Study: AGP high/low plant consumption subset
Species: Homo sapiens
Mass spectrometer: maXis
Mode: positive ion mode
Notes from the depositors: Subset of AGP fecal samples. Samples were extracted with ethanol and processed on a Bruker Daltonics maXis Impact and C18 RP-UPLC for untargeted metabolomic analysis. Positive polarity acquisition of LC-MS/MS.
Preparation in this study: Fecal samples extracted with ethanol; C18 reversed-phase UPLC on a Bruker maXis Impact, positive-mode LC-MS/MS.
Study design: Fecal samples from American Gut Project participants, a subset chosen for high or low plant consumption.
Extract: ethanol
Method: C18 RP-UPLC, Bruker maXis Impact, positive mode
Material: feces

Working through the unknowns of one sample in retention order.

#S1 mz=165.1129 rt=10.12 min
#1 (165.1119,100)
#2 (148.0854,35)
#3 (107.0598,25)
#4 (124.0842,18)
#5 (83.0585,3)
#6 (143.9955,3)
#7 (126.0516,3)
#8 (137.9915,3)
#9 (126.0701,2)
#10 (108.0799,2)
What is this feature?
The ion is C8H13N4+. A better scan would help confirm this.

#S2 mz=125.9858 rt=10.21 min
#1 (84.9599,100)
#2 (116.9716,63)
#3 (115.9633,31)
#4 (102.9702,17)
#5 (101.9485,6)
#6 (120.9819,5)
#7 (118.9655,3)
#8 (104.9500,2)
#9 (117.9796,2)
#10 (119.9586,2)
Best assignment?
Reads as inorganic or metal-containing ion. Estimated probability 0.80.

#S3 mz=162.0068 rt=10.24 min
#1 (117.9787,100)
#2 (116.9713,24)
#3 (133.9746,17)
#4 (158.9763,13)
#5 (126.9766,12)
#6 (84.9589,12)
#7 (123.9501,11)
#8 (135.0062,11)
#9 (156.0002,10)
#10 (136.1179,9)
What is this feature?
Reads as inorganic or metal-containing ion. Estimated probability 0.65.

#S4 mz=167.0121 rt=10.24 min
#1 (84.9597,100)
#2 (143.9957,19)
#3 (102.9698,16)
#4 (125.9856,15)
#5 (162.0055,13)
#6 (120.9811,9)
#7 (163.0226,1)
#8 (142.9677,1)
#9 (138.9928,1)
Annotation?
Reads as inorganic or metal-containing ion. Estimated probability 0.80.

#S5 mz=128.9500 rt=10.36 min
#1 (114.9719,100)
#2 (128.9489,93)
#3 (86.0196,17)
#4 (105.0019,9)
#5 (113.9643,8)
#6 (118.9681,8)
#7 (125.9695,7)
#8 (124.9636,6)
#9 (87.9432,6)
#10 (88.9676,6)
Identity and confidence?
Ion formula probably C2H3Cl2O2+. A better scan would help confirm this. Some main peaks are unassigned, so the spectrum may be mixed.

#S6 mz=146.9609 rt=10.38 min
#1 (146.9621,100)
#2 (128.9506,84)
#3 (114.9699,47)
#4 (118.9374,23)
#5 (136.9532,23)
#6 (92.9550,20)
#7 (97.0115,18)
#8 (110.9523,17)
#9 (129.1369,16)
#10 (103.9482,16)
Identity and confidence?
Reads as inorganic or metal-containing ion. Estimated probability 0.65.

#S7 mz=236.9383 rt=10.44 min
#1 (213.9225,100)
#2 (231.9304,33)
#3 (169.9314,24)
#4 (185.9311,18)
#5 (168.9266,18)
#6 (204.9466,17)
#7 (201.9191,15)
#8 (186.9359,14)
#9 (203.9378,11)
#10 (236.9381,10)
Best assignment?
Reads as inorganic or metal-containing ion. Estimated probability 0.80.

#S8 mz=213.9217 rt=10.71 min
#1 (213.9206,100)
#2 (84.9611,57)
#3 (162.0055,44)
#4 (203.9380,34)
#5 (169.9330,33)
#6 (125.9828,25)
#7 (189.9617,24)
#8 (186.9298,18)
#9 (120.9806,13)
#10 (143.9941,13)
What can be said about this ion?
Reads as inorganic or metal-containing ion. Estimated probability 0.65.

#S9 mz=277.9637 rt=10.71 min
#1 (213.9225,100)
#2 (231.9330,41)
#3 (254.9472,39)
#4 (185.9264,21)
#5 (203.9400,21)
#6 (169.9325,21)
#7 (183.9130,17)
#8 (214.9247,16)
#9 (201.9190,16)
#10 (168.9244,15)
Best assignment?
Reads as inorganic or metal-containing ion. Estimated probability 0.80.

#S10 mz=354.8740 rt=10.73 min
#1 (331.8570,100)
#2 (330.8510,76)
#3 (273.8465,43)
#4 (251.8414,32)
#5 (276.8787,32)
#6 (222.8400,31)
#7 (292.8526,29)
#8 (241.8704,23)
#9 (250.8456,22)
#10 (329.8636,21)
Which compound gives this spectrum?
Reads as inorganic or metal-containing ion. Estimated probability 0.65.

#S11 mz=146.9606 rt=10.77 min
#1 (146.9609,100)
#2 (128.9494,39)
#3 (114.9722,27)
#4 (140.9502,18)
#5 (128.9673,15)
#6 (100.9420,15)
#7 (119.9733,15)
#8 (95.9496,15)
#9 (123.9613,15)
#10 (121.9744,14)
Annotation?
Reads as inorganic or metal-containing ion. Estimated probability 0.65.

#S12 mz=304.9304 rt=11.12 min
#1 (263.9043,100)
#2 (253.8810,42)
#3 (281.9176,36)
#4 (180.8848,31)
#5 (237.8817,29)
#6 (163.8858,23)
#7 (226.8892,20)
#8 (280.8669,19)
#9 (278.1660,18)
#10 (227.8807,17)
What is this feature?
Reads as inorganic or metal-containing ion. Estimated probability 0.65.

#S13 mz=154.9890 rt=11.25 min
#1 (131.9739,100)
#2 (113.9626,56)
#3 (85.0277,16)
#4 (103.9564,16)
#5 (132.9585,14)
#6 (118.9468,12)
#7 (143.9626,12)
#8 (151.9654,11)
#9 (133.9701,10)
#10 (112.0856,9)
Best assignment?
Reads as inorganic or metal-containing ion. Estimated probability 0.65.

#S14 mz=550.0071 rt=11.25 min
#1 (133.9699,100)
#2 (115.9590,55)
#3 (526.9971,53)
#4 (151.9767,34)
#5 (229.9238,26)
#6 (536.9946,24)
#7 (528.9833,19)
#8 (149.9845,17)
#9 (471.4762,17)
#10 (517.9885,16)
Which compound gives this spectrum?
Reads as inorganic or metal-containing ion. Estimated probability 0.65.

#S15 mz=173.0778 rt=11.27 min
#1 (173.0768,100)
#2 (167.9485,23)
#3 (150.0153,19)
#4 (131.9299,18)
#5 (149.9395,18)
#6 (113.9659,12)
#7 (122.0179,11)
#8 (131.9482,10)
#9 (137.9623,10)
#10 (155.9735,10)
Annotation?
Ion formula probably C6H14NaO4+. The call may need more than this one scan. Some main peaks are unassigned, so the spectrum may be mixed.

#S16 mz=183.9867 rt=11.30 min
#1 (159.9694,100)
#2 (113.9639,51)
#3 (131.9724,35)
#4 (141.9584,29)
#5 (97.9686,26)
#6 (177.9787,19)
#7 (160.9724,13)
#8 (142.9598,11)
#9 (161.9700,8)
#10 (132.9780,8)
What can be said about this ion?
Reads as inorganic or metal-containing ion. Estimated probability 0.80.

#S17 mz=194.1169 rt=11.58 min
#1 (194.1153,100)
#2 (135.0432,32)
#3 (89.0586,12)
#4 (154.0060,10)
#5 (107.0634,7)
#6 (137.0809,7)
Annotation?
Mass differences fit C3H9N to 135.0432.

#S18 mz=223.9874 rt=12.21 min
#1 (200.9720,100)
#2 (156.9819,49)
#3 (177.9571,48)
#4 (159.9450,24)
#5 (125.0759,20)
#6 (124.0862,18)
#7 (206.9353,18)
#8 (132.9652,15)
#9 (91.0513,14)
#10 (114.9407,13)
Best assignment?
Reads as inorganic or metal-containing ion. Estimated probability 0.65.

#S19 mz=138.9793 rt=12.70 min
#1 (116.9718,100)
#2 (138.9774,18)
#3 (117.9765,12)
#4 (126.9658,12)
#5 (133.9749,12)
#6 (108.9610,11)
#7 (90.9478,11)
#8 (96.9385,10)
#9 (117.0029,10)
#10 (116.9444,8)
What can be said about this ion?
Reads as inorganic or metal-containing ion. A better scan would help confirm this. Estimated probability 0.67.

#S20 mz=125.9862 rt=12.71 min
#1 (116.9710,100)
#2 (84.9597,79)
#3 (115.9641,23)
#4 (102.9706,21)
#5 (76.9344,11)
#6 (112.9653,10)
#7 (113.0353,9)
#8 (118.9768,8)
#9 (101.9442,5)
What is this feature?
Reads as inorganic or metal-containing ion. Estimated probability 0.80.

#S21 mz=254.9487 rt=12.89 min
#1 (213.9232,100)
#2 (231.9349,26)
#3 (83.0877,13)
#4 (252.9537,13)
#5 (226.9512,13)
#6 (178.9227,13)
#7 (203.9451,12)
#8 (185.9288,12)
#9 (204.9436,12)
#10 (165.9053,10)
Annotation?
Reads as inorganic or metal-containing ion. Estimated probability 0.65.

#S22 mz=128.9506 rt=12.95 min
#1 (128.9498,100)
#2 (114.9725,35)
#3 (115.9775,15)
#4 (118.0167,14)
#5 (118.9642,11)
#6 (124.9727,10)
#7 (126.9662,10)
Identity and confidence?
Ion formula probably C2H3Cl2O2+.

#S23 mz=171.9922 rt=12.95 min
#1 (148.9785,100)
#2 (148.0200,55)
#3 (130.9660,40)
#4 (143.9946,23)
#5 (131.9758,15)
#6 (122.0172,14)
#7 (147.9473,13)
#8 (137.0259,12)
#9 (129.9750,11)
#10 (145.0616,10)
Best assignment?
Reads as inorganic or metal-containing ion. Estimated probability 0.65.
